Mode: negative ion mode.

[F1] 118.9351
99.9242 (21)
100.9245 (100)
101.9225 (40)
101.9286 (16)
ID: Likely inorganic or metal-containing ion. A better scan would help confirm this. The spectrum may be mixed. It comes off at 8.2 min. CE 21.5.

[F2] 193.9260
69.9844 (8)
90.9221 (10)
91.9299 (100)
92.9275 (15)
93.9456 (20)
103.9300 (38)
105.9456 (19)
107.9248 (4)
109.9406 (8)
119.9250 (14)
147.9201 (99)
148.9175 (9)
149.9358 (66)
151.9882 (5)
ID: Likely inorganic or metal-containing ion. It comes off at 8.2 min. CE 21.5.

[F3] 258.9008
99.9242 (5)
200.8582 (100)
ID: Likely inorganic or metal-containing ion. A better scan would help confirm this. It comes off at 8.2 min. CE 21.5.

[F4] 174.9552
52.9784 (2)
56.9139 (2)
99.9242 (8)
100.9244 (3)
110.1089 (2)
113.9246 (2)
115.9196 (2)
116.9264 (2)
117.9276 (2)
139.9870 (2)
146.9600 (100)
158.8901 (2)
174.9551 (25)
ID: Likely inorganic or metal-containing ion. It comes off at 8.2 min. CE 21.5.

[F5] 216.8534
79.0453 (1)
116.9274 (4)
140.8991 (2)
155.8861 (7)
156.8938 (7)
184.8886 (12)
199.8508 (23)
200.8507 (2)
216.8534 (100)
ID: Likely inorganic or metal-containing ion. It comes off at 8.2 min. CE 21.5.

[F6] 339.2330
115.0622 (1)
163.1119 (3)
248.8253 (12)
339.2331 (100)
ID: Composition C23H31O2-; not identified further. A better scan would help confirm this. It comes off at 8.2 min. CE 21.5.

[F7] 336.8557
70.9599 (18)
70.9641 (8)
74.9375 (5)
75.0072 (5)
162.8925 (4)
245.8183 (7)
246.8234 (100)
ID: Likely inorganic or metal-containing ion. It comes off at 8.2 min. CE 21.5.

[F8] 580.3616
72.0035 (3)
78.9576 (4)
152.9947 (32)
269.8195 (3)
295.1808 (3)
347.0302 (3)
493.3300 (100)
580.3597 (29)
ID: Probably PS O-22:0, C28H56NO9P, as [M-H]-. It comes off at 8.2 min. CE 21.5.
Peak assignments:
- 493.3300: C25H50O7P- loss of C3H5NO2
- 580.3597: C28H55NO9P- (precursor)

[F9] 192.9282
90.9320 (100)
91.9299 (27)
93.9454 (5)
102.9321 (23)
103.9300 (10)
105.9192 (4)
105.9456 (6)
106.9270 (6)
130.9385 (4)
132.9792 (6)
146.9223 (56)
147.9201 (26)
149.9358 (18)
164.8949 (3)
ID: Likely inorganic or metal-containing ion. It comes off at 8.2 min. CE 21.5.

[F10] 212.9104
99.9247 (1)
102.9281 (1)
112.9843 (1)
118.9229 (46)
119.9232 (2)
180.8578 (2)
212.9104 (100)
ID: Likely inorganic or metal-containing ion. It comes off at 8.2 min. CE 21.5.

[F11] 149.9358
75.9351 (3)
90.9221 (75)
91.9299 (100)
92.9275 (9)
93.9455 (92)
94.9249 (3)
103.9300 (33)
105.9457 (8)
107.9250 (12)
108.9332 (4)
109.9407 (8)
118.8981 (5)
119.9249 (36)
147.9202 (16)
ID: Likely inorganic or metal-containing ion. It comes off at 8.2 min. CE 21.5.

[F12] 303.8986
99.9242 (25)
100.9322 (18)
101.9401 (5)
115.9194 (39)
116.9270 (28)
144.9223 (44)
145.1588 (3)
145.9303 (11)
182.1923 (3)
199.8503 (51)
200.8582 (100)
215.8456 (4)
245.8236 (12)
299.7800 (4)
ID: Likely inorganic or metal-containing ion. It comes off at 8.2 min. CE 21.5.

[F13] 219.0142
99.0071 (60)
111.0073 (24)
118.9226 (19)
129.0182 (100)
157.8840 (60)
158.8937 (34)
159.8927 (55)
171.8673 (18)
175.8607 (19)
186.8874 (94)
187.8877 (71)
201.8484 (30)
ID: Likely inorganic or metal-containing ion. It comes off at 8.2 min. CE 21.5.

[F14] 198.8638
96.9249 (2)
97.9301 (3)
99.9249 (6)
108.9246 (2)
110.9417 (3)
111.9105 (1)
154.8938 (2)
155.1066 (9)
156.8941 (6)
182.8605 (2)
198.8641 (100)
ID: Likely inorganic or metal-containing ion. The spectrum may be mixed. It comes off at 8.2 min. CE 21.5.

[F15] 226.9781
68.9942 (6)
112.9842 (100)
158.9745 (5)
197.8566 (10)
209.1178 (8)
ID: Likely inorganic or metal-containing ion. A better scan would help confirm this. It comes off at 8.2 min. CE 21.5.

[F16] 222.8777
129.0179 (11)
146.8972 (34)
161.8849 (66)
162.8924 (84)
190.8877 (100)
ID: Likely inorganic or metal-containing ion. It comes off at 8.2 min. CE 21.5.

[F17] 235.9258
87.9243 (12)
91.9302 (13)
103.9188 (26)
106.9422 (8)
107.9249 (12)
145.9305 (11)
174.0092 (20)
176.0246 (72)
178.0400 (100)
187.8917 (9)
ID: Likely inorganic or metal-containing ion. A better scan would help confirm this. It comes off at 8.2 min. CE 21.5.

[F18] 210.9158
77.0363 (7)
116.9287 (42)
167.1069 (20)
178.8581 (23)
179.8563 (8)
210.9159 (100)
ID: Likely inorganic or metal-containing ion. It comes off at 8.2 min. CE 21.5.

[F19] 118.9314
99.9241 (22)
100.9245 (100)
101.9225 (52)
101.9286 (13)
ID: Likely inorganic or metal-containing ion. The spectrum may be mixed. It comes off at 8.2 min. CE 21.5.

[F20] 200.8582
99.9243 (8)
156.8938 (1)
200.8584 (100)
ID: Likely inorganic or metal-containing ion. A better scan would help confirm this. It comes off at 8.3 min. CE 21.5.

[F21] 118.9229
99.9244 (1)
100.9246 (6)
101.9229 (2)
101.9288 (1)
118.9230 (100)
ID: Likely inorganic or metal-containing ion. It comes off at 8.3 min. CE 21.5.

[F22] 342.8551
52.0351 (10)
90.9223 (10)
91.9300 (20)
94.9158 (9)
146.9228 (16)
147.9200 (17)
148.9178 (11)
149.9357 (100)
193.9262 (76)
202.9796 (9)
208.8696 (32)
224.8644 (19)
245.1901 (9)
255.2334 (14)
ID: Likely inorganic or metal-containing ion. It comes off at 8.3 min. CE 21.5.

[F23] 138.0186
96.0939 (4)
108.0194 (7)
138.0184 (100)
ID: Likely inorganic or metal-containing ion. A better scan would help confirm this. It comes off at 8.3 min. CE 21.5.

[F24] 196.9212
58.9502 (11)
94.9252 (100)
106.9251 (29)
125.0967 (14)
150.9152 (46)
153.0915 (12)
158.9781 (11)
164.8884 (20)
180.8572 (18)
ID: Likely inorganic or metal-containing ion. It comes off at 8.3 min. CE 21.5.

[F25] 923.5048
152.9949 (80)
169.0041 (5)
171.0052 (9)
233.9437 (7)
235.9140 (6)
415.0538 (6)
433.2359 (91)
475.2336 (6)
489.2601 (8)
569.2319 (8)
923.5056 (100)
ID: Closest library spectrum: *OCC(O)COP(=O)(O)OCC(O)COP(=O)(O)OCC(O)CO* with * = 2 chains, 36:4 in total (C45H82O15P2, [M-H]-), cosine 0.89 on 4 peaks; too weak to name it. It comes off at 8.3 min. CE 21.5.

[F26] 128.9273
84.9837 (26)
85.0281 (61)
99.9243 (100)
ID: Likely inorganic or metal-containing ion. A better scan would help confirm this. The spectrum may be mixed. It comes off at 8.3 min. CE 21.5.

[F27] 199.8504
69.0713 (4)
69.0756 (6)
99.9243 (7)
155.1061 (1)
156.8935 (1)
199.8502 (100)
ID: Likely inorganic or metal-containing ion. A better scan would help confirm this. It comes off at 8.3 min. CE 21.5.

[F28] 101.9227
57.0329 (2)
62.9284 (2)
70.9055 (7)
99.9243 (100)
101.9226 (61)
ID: Likely inorganic or metal-containing ion. A better scan would help confirm this. The spectrum may be mixed. It comes off at 8.3 min. CE 21.5.

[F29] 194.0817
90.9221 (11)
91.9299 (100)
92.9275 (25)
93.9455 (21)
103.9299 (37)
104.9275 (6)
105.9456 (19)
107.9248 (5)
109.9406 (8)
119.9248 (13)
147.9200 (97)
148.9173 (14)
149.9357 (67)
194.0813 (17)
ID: Likely inorganic or metal-containing ion. The spectrum may be mixed. It comes off at 8.3 min. CE 21.5.

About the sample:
Organism or sample type: Solanum lycopersicum
Mass spectrometer: Thermo Q Exactive Plus Orbitrap
Strain: Moneymaker
Treatment: hypoxia (48 h waterlogging)
Material: roots
Method: C30 reversed phase, negative mode
Extract: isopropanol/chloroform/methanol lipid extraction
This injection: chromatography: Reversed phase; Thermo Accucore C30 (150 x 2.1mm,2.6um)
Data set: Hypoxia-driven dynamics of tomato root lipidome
